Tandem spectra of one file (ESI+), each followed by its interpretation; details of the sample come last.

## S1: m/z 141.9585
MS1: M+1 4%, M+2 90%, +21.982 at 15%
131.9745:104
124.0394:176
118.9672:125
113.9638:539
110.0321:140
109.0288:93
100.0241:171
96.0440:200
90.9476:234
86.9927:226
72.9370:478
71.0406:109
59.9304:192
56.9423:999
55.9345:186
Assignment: Likely inorganic or metal-containing ion. RT = 1.3 min CE 60.

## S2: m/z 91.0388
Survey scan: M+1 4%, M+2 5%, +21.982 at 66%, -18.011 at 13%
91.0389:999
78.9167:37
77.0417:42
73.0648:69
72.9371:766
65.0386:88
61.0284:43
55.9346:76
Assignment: C3H7O3+; most likely C3H6O3 as [M+H]+. No structure assigned. RT = 1.2 min CE 60.

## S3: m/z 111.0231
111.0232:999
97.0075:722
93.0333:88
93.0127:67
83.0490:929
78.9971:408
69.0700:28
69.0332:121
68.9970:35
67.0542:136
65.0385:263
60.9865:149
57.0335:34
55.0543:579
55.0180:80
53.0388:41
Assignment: Mass differences fit CH4O to 78.9971. The spectrum may be mixed. RT = 1.3 min CE 60.

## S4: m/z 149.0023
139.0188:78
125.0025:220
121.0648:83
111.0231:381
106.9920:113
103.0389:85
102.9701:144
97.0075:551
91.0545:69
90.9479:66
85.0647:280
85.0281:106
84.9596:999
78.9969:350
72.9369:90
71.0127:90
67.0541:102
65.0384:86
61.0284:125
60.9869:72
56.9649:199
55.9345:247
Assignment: Likely calcium adduct ion: CaC5H5N2O+. This scan alone may not settle the call. The spectrum may be mixed. RT = 1.1 min CE 60.

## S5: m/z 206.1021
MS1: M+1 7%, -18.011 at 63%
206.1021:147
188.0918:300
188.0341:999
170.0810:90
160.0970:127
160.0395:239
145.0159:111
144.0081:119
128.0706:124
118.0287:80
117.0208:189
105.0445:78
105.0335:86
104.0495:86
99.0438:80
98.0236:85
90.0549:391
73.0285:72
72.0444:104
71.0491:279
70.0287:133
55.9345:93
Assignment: C8H16NO5+; most likely C8H15NO5 as [M+H]+. No structure assigned. RT = 1.0 min CE 60.

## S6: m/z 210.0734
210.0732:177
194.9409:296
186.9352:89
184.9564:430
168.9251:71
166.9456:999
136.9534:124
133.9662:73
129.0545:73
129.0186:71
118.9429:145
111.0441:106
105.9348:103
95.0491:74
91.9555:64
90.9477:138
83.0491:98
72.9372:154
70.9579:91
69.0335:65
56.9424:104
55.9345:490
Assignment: The ion is C8H13NNaO4+. This ion alone may not settle the call. Much of the strong signal is not assigned to this ion. The spectrum may be mixed. RT = 1.2 min CE 60.

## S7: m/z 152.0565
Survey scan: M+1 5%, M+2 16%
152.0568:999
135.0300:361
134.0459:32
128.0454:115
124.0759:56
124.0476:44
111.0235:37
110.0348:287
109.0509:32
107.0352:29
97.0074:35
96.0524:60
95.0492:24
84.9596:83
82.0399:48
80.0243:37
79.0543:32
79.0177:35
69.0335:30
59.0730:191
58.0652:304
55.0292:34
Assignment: Mass differences fit NH3 to 135.0300. Low-mass fragments fit 135.0300 C5H3N4O+, 134.0459 C5H4N5+, 110.0348 C4H4N3O+, 109.0509 C4H5N4+, 107.0352 C4H3N4+, 95.0492 C6H7O+, 82.0399 C3H4N3+, 80.0243 C3H2N3+, 79.0543 C6H7+, 79.0177 C5H3O+, 58.0652 C3H8N+, 55.0292 C2H3N2+. RT = 1.0 min CE 60.

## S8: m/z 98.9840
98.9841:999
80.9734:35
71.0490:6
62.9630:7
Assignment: Likely inorganic or metal-containing ion. RT = 1.3 min CE 60.

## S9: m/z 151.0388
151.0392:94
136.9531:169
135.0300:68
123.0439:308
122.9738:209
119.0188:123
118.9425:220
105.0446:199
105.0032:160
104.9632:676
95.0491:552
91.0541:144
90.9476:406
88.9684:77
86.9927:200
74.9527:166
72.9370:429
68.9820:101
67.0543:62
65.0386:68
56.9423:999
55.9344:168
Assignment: Tentative composition C8H7O3+. Much of the strong signal is not assigned to this ion. The spectrum may be mixed. RT = 1.0 min CE 60.

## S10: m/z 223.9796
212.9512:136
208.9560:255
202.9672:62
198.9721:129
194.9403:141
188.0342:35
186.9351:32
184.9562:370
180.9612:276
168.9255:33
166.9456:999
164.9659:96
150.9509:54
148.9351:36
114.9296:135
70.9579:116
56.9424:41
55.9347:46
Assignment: Likely inorganic or metal-containing ion. RT = 1.2 min CE 60.

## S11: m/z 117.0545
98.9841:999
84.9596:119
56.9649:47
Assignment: C5H9O3+; most likely C5H8O3 as [M+H]+. No structure assigned. Much of the strong signal is not assigned to this ion. The spectrum may be mixed. RT = 1.2 min CE 60.

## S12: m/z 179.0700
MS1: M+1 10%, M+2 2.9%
179.0701:116 "C10H11O3+ precursor"
147.0440:843 "C9H7O2+ (CH4O lost)"
119.0491:835 "C8H7O+ (C2H4O2 lost)"
91.0541:999 "C7H7+ (C3H4O3 lost)"
65.0385:190 "C5H5+ (C5H6O3 lost)"
Assignment: [M+H]+ of C10H10O3; best candidate, uncertain: Methyl 4-hydroxycinnamate, COC(=O)C=Cc1ccc(O)cc1. RT = 1.0 min CE 60.
Chance of each structure for C10H10O3 [M+H]+: 52% Methyl 4-hydroxycinnamate, COC(=O)C=Cc1ccc(O)cc1; 48% not listed

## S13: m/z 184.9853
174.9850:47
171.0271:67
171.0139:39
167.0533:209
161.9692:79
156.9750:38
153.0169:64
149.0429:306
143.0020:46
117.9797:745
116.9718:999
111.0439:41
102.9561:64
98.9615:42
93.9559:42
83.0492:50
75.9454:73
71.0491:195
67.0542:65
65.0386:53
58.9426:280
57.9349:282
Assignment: Likely inorganic or metal-containing ion. This scan alone may not settle the call. The spectrum may be mixed. RT = 1.1 min CE 60.

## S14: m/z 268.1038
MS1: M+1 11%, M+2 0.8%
136.0617:999 "C5H6N5+ protonated adenine"
119.0351:92 "C5H3N4+ (C5H11NO4 lost)"
Assignment: Likely Adenosine, Nc1ncnc2c1ncn2C1OC(CO)C(O)C1O (C10H13N5O4, [M+H]+). Likely class: Purine nucleosides. RT = 1.0 min CE 60.
Chance of each structure for C10H13N5O4 [M+H]+: 84% Adenosine, Nc1ncnc2c1ncn2C1OC(CO)C(O)C1O; 16% not listed

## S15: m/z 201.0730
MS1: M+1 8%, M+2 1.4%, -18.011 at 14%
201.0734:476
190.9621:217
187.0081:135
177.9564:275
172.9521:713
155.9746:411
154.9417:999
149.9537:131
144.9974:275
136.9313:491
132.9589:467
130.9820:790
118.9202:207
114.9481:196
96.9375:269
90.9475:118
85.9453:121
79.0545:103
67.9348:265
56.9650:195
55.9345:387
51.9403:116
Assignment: Tentative composition C7H14NaO5+. Much of the strong signal is not assigned to this ion. RT = 1.3 min CE 60.

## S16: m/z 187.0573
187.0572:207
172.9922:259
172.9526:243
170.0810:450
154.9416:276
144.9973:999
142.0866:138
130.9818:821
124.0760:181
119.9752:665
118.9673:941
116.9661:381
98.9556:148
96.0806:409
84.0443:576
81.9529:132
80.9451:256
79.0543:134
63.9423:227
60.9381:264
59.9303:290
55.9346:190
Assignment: The ion is C6H12NaO5+. This ion alone may not settle the call. Much of the strong signal is not assigned to this ion. The spectrum may be mixed. RT = 1.2 min CE 60.

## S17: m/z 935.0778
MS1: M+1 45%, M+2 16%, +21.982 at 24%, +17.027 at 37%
495.0182:416
469.0391:601 "C22H13O12+"
451.0294:654
439.0300:925 "C21H11O11+"
437.0129:698
309.0392:274 "C17H9O6+"
303.0127:857
277.0323:999
276.0258:785 "C13H8O7+•"
275.0165:425
265.0495:347 "C16H9O4+"
259.0226:475 "C13H7O6+"
237.0550:291 "C15H9O3+"
231.0280:531 "C12H7O5+"
221.0592:306 "C15H9O2+"
201.0183:396
165.0699:455 "C13H9+"
163.0542:269 "C13H7+"
152.0620:410 "C12H8+•"
139.0541:334 "C11H7+"
91.0541:360 "C7H7+"
89.0384:400 "C7H5+"
Assignment: The ion is C41H27O26+. Likely class: Tannins. RT = 1.2 min CE 60.

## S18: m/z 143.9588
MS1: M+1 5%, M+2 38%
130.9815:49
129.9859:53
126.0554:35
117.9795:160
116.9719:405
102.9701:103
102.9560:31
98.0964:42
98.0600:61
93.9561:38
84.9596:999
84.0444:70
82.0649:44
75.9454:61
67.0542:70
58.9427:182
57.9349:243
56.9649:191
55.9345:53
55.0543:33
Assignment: Likely inorganic or metal-containing ion. RT = 1.2 min CE 60.

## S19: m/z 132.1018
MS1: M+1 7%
86.0963:999 "C5H12N+ (CH2O2 lost)"
69.0698:248 "C5H9+ (CH5NO2 lost)"
Assignment: [M+H]+ of C6H13NO2; a weak lead is Isoleucine, CCC(C)C(N)C(=O)O or something close to it. Likely class: Carboxylic acids and derivatives. RT = 0.9 min CE 60.
Chance of each structure for C6H13NO2 [M+H]+: 53% Isoleucine, CCC(C)C(N)C(=O)O; 9% Leucine, CC(C)CC(N)C(=O)O; 3% Norleucine, CCCCC(N)C(=O)O; 35% not listed

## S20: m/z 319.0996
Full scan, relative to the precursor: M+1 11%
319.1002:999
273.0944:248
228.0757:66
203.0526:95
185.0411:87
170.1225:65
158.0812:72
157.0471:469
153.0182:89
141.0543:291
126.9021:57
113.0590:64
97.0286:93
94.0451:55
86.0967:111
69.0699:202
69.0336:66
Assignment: Mass differences fit CH2O2 to 273.0944, C6H10O5 to 157.0471. Low-mass fragments fit 158.0812 C7H12NO3+, 141.0543 C7H9O3+, 97.0286 C5H5O2+, 86.0967 C5H12N+, 69.0699 C5H9+, 69.0336 C4H5O+. RT = 1.0 min CE 60.

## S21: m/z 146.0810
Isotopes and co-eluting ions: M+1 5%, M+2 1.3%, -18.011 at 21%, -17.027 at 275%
146.0811:999 "C6H12NO3+ precursor"
131.9740:50
128.0706:78 "C6H10NO2+ (H2O lost)"
118.9676:63
118.0649:36
116.0703:66 "C5H10NO2+ (CH2O lost)"
113.9638:140
111.0439:107 "C6H7O2+ (H2O + NH3 lost)"
100.0756:238 "C5H10NO+ (CH2O2 lost)"
91.0542:34
90.9477:92
86.0599:93 "C4H8NO+ (C2H4O2 lost)"
83.0491:65 "C5H7O+ (CH5NO2 lost)"
82.0651:89 "C5H8N+ (CH2O2 + H2O lost)"
72.9370:191
69.0334:85 "C4H5O+ (C2H7NO2 lost)"
68.0494:62 "C4H6N+ (C2H6O3 lost)"
57.0698:32 "C4H9+ (C2H3NO3 lost)"
57.0336:157 "C3H5O+ (C3H7NO2 lost)"
56.9424:73
56.0495:41 "C3H6N+ (C3H6O3 lost)"
55.9345:39
Assignment: Tentative composition C6H12NO3+. RT = 1.2 min CE 60.
Chance of each structure for C6H11NO3 [M+H]+: 10% OCC12COCN1COC2; 90% not listed

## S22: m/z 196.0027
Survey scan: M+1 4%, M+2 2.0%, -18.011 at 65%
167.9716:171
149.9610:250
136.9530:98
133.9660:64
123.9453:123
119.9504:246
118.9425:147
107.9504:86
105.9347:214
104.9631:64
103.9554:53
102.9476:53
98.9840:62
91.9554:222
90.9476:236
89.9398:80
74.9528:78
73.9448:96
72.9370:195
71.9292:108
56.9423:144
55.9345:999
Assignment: Likely inorganic or metal-containing ion. RT = 1.1 min CE 60.

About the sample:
Source: Quercus ilex
Instrument: Thermo Q Exactive Orbitrap
Study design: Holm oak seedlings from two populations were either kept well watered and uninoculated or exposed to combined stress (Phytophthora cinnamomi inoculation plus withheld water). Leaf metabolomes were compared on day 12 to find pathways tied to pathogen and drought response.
Treatment: control (watered, not inoculated)
Material: leaf
Time: day 12
Method: positive mode
This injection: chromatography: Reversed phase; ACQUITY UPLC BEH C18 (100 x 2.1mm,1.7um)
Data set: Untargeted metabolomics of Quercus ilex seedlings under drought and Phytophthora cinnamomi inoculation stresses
